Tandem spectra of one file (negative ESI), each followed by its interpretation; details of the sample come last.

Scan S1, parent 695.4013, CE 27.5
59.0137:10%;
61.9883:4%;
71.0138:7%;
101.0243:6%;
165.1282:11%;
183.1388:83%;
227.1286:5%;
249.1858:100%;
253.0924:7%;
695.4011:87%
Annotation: Small ions: 165.1282 C11H17O-, 101.0243 C4H5O3-, 71.0138 C3H3O2-, 59.0137 C2H3O2-. Candidate ion formulas, none certain: C37H59O12- 0.39. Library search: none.

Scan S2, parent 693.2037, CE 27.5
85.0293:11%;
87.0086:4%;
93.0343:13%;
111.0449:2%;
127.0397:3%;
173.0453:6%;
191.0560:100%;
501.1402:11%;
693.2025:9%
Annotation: Ion formula probably C32H37O17-. Confidence 0.60.
Peaks: 85.0293 = C4H5O2-; 93.0343 = C6H5O-; 173.0453 = C7H9O5-; 191.0560 = C7H11O6-; 501.1402 = C25H25O11- (C7H12O6 lost); 693.2025 = C32H37O17- (precursor)

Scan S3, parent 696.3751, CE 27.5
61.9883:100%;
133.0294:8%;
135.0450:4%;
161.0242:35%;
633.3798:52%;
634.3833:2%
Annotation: Candidate ion formulas, none certain: C39H54NO10- 0.37. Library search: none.

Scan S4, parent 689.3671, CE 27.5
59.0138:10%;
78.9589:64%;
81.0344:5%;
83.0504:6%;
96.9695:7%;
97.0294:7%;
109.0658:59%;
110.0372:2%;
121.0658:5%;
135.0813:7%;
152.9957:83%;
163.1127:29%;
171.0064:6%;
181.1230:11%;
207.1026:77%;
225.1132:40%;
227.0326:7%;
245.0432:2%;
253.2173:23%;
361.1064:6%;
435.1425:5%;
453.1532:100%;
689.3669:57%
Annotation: Ion formula probably C34H58O12P-.
Peaks: 59.0138 = C2H3O2-; 78.9589 = O3P-; 81.0344 = C5H5O-; 83.0504 = C5H7O-; 96.9695 = H2O4P-; 97.0294 = C5H5O2-; 109.0658 = C7H9O-; 121.0658 = C8H9O-; 135.0813 = C9H11O-; 152.9957 = C3H6O5P-; 163.1127 = C11H15O-; 171.0064 = C3H8O6P-; 181.1230 = C11H17O2-; 207.1026 = C12H15O3-; 225.1132 = C12H17O4-; 227.0326 = C6H12O7P-; 253.2173 = C16H29O2-; 435.1425 = C18H28O10P-; 453.1532 = C18H30O11P-; 689.3669 = C34H58O12P- (precursor)

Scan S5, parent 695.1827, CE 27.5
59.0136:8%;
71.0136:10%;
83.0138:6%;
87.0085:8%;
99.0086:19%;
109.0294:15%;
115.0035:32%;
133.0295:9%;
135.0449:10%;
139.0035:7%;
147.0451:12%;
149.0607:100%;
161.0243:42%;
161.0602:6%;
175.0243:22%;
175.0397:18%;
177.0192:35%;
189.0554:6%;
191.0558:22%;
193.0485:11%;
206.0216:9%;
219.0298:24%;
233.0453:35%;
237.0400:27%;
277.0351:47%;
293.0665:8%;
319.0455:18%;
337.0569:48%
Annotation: Ion formula probably C31H35O18-. Confidence 0.83.
Peaks: 59.0136 = C2H3O2-; 71.0136 = C3H3O2-; 83.0138 = C4H3O2-; 87.0085 = C3H3O3-; 99.0086 = C4H3O3-; 109.0294 = C6H5O2-; 115.0035 = C4H3O4-; 133.0295 = C8H5O2-; 135.0449 = C8H7O2-; 147.0451 = C9H7O2-; 149.0607 = C9H9O2-; 161.0243 = C9H5O3-; 161.0602 = C10H9O2-; 175.0243 = C6H7O6-; 175.0397 = C10H7O3-; 177.0192 = C9H5O4-; 189.0554 = C11H9O3-; 191.0558 = C7H11O6-; 219.0298 = C11H7O5-; 233.0453 = C12H9O5-; 237.0400 = C11H9O6-; 277.0351 = C13H9O7-; 293.0665 = C14H13O7-; 319.0455 = C15H11O8-; 337.0569 = C15H13O9-

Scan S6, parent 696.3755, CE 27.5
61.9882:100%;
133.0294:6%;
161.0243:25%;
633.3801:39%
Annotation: Candidate ion formulas, none certain: C39H54NO10- 0.27. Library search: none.

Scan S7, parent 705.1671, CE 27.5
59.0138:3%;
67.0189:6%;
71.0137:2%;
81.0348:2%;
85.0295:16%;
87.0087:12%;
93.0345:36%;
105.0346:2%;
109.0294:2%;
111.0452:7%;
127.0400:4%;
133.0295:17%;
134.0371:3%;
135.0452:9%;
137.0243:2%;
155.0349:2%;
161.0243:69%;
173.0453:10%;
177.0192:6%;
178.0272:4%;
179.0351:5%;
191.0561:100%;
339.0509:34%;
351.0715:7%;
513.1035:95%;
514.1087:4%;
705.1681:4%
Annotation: Ion formula probably C32H33O18-. Confidence 0.83.
Peaks: 67.0189 = C4H3O-; 85.0295 = C4H5O2-; 87.0087 = C3H3O3-; 93.0345 = C6H5O-; 111.0452 = C6H7O2-; 127.0400 = C6H7O3-; 133.0295 = C8H5O2-; 135.0452 = C8H7O2-; 161.0243 = C9H5O3-; 173.0453 = C7H9O5-; 177.0192 = C9H5O4-; 179.0351 = C9H7O4-; 191.0561 = C7H11O6-; 339.0509 = C18H11O7-; 351.0715 = C16H15O9-; 513.1035 = C25H21O12- (C7H12O6 lost); 705.1681 = C32H33O18- (precursor)

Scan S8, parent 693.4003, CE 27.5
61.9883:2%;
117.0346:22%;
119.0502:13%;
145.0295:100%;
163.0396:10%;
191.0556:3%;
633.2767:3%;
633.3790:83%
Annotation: Ion formula probably C41H57O9-. Confidence 0.85.
Peaks: 117.0346 = C8H5O-; 119.0502 = C8H7O-; 145.0295 = C9H5O2-; 163.0396 = C9H7O3-; 633.3790 = C39H53O7- (C2H4O2 lost)

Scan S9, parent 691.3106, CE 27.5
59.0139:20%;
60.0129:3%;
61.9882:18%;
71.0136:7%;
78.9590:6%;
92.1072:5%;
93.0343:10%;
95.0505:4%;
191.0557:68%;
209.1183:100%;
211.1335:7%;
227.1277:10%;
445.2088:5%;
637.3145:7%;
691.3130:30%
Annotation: Small ions: 93.0343 C6H5O-, 71.0136 C3H3O2-, 59.0139 C2H3O2-. No confident formula. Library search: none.

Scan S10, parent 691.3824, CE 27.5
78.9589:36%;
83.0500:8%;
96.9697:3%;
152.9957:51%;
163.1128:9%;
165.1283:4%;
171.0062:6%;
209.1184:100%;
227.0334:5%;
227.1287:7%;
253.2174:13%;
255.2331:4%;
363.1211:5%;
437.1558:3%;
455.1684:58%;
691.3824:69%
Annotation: Ion formula probably C34H60O12P-.
Peaks: 78.9589 = O3P-; 83.0500 = C5H7O-; 152.9957 = C3H6O5P-; 163.1128 = C11H15O-; 165.1283 = C11H17O-; 171.0062 = C3H8O6P-; 209.1184 = C12H17O3-; 227.1287 = C12H19O4-; 253.2174 = C16H29O2-; 255.2331 = C16H31O2-; 363.1211 = C15H24O8P-; 455.1684 = C18H32O11P-; 691.3824 = C34H60O12P- (precursor)

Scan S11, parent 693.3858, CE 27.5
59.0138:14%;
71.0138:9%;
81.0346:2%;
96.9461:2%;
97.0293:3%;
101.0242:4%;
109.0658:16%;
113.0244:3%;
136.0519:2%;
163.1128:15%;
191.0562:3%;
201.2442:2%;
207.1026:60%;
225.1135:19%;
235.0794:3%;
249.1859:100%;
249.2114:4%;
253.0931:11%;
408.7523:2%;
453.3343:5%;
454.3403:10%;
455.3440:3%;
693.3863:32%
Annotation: Small ions: 163.1128 C11H15O-, 109.0658 C7H9O-, 71.0138 C3H3O2-, 59.0138 C2H3O2-. Candidate ion formulas, none certain: C38H53N4O8- 0.11. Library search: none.

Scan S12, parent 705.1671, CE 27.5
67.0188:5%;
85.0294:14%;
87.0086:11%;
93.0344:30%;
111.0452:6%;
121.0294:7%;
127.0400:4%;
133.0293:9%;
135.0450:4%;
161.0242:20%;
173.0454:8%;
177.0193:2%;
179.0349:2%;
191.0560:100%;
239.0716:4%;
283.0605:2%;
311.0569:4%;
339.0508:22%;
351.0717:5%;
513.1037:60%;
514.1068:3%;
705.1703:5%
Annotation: Ion formula probably C32H33O18-. Confidence 0.83.
Peaks: 67.0188 = C4H3O-; 85.0294 = C4H5O2-; 87.0086 = C3H3O3-; 93.0344 = C6H5O-; 111.0452 = C6H7O2-; 121.0294 = C7H5O2-; 133.0293 = C8H5O2-; 135.0450 = C8H7O2-; 161.0242 = C9H5O3-; 173.0454 = C7H9O5-; 191.0560 = C7H11O6-; 311.0569 = C17H11O6-; 339.0508 = C18H11O7-; 351.0717 = C16H15O9-; 513.1037 = C25H21O12- (C7H12O6 lost); 705.1703 = C32H33O18- (precursor)

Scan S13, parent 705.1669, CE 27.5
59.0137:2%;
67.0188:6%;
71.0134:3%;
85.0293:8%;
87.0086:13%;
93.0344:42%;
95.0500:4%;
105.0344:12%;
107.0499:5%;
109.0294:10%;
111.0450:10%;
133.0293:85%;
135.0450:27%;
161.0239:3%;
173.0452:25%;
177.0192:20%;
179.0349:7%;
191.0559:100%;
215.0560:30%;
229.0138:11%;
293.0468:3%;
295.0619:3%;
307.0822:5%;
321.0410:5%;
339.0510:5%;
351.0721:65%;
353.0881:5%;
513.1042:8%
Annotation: [M-H]- of C32H34O18; a weak lead is O=C(C=Cc1cc(O)c2c(c1)C(c1ccc(O)c(O)c1)C(C(=O)OC1CC(O)(C(=O)O)CC(O)C1O)O2)OC1CC(O)(C(=O)O)CC(O)C1O or something close to it. Confidence 0.50.
Peaks: 67.0188 = C4H3O-; 85.0293 = C4H5O2-; 87.0086 = C3H3O3-; 93.0344 = C6H5O-; 105.0344 = C7H5O-; 107.0499 = C7H7O-; 109.0294 = C6H5O2-; 111.0450 = C6H7O2-; 133.0293 = C8H5O2-; 135.0450 = C8H7O2-; 173.0452 = C7H9O5-; 177.0192 = C9H5O4-; 179.0349 = C9H7O4-; 191.0559 = C7H11O6-; 215.0560 = C9H11O6-; 307.0822 = C15H15O7-; 339.0510 = C18H11O7-; 351.0721 = C16H15O9-; 353.0881 = C16H17O9-; 513.1042 = C25H21O12- (C7H12O6 lost)

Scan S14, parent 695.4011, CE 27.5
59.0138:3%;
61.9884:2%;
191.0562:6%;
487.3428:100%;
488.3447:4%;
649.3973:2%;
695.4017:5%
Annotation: Likely formula C36H58O10 ([M+HCOO]-, ion C37H59O12-). Likely class: Prenol lipids. Confidence 0.97.
Possible structures for C36H58O10 [M+HCOO]- (probability): Pedunculoside, CC1CCC2(C(=O)OC3OC(CO)C(O)C(O)C3O)CCC3(C)C(=CCC4C5(C)CCC(O)C(C)(CO)C5CCC43C)C2C1(C)O 0.15; CC1(C)CCC2(C(=O)OC3OC(CO)C(O)C(O)C3O)CCC3(C)C(=CCC4C5(C)CC(O)C(O)C(C)(C)C5CCC43C)C2C1O 0.06; Rosamultin, CC1CCC2(C(=O)OC3OC(CO)C(O)C(O)C3O)CCC3(C)C(=CCC4C5(C)CC(O)C(O)C(C)(C)C5CCC43C)C2C1(C)O 0.05; CC1(C)CCC2(C(=O)OC3OC(CO)C(O)C(O)C3O)CCC3(C)C(=CCC4C5(C)CCC(O)C(C)(CO)C5CCC43C)C2C1O 0.03; not listed 0.71
Peaks: 191.0562 = C7H11O6-; 487.3428 = C30H47O5-; 695.4017 = C37H59O12- (precursor)

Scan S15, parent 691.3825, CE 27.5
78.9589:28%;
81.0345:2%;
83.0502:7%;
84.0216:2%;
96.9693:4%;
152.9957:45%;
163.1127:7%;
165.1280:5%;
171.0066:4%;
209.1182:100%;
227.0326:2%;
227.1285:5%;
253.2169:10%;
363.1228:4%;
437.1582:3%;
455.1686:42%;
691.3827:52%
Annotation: Ion formula probably C34H60O12P-.
Peaks: 78.9589 = O3P-; 83.0502 = C5H7O-; 96.9693 = H2O4P-; 152.9957 = C3H6O5P-; 163.1127 = C11H15O-; 165.1280 = C11H17O-; 209.1182 = C12H17O3-; 227.1285 = C12H19O4-; 253.2169 = C16H29O2-; 363.1228 = C22H19O5-; 455.1686 = C18H32O11P-; 691.3827 = C34H60O12P- (precursor)

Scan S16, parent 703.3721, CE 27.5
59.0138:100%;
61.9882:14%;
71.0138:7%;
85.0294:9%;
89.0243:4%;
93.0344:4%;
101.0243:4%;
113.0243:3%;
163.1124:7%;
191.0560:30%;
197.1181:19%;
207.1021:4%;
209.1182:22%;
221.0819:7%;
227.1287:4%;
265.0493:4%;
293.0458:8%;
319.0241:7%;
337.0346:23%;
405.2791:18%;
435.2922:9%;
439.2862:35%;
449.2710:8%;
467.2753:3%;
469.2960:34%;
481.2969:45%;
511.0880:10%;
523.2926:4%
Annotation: Small ions: 163.1124 C11H15O-, 85.0294 C4H5O2-, 71.0138 C3H3O2-, 59.0138 C2H3O2-. No confident formula. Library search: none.

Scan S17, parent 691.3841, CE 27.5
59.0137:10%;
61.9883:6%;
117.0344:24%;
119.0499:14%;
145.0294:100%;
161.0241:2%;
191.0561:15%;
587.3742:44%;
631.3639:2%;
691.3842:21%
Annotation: Likely formula C41H56O9 ([M-H]-, ion C41H55O9-). Confidence 0.90.
Peaks: 59.0137 = C2H3O2-; 117.0344 = C8H5O-; 119.0499 = C8H7O-; 145.0294 = C9H5O2-; 191.0561 = C7H11O6-; 587.3742 = C38H51O5- (C3H4O4 lost); 691.3842 = C41H55O9- (precursor)

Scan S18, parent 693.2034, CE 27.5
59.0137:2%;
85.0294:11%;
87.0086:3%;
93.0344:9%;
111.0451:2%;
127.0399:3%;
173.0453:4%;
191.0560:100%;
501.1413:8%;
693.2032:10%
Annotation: Ion formula probably C32H37O17-. Confidence 0.65.
Peaks: 85.0294 = C4H5O2-; 93.0344 = C6H5O-; 173.0453 = C7H9O5-; 191.0560 = C7H11O6-; 501.1413 = C25H25O11- (C7H12O6 lost); 693.2032 = C32H37O17- (precursor)

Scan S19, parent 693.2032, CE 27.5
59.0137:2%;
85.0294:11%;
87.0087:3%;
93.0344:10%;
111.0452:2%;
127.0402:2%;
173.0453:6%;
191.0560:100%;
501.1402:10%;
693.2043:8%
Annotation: Ion formula probably C32H37O17-. Confidence 0.60.
Peaks: 85.0294 = C4H5O2-; 93.0344 = C6H5O-; 173.0453 = C7H9O5-; 191.0560 = C7H11O6-; 501.1402 = C25H25O11- (C7H12O6 lost); 693.2043 = C32H37O17- (precursor)

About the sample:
Species named by the depositors: Nerium oleander
Acquired on: Q Exactive
Data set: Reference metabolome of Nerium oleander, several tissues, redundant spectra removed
